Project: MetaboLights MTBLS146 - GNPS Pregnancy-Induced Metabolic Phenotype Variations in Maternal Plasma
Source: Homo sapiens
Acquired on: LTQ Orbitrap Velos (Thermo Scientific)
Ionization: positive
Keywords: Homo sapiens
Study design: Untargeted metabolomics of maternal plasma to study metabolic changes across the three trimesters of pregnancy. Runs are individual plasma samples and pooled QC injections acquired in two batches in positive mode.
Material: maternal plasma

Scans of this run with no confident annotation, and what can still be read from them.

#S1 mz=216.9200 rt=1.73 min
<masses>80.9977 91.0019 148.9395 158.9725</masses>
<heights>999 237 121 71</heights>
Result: Likely inorganic or metal-containing ion. A better scan would help confirm this. Estimated probability 0.78.

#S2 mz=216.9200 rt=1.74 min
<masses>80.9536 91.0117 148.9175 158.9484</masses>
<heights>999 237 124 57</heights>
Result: Likely inorganic or metal-containing ion. Estimated probability 0.80.

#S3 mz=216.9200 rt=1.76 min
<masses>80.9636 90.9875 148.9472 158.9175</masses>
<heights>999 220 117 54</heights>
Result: Likely inorganic or metal-containing ion. A better scan would help confirm this. Estimated probability 0.78.

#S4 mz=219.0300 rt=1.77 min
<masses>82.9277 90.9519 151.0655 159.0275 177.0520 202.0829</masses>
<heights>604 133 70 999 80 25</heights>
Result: Likely inorganic or metal-containing ion. A better scan would help confirm this. Estimated probability 0.78.

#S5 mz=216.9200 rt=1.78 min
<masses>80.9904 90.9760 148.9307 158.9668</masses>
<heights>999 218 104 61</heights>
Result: Likely inorganic or metal-containing ion. A better scan would help confirm this. Estimated probability 0.78.

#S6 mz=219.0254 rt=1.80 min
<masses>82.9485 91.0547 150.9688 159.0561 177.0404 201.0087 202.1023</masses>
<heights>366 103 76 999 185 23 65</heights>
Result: Likely inorganic or metal-containing ion. A better scan would help confirm this. Estimated probability 0.78.

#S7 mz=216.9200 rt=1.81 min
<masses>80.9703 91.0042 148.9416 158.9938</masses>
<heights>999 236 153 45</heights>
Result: Likely inorganic or metal-containing ion. A better scan would help confirm this. Estimated probability 0.78.

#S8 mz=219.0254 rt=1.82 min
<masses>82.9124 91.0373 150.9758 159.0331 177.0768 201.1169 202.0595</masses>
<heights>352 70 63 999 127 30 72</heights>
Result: Likely inorganic or metal-containing ion. A better scan would help confirm this. Estimated probability 0.78.

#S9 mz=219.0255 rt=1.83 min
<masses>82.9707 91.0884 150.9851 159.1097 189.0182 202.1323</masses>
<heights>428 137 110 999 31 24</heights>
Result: Likely inorganic or metal-containing ion. A better scan would help confirm this. Estimated probability 0.75.

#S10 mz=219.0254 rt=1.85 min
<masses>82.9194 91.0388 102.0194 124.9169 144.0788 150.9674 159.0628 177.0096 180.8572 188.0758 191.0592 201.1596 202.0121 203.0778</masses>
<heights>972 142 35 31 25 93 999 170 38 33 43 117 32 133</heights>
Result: Likely inorganic or metal-containing ion. A better scan would help confirm this. Estimated probability 0.76.

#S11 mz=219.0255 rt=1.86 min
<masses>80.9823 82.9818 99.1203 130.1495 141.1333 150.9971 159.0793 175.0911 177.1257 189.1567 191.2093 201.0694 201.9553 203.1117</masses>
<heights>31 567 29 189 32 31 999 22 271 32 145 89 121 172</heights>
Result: Likely inorganic or metal-containing ion. A better scan would help confirm this. Estimated probability 0.78.

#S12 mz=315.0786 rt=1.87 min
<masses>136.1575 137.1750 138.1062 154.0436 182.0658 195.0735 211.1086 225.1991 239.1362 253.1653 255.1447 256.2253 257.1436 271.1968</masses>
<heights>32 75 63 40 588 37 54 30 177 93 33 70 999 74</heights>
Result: Tentative composition C10H16N2NaO8+. A better scan would help confirm this. Some main peaks are unassigned, so the spectrum may be mixed.

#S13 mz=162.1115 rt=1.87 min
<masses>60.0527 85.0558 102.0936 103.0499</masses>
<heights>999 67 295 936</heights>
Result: Tentative composition C7H16NO3+. A better scan would help confirm this. Some main peaks are unassigned, so the spectrum may be mixed.

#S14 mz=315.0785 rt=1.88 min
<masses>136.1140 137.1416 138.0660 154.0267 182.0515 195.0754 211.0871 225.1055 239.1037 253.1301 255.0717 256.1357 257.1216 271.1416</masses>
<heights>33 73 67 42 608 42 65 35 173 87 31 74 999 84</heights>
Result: The ion is C10H16N2NaO8+. A better scan would help confirm this. Some main peaks are unassigned, so the spectrum may be mixed.

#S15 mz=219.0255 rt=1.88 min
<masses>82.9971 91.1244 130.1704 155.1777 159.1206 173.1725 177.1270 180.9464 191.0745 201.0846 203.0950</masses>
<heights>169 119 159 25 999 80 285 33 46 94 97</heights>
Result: Likely inorganic or metal-containing ion. A better scan would help confirm this. Estimated probability 0.77.
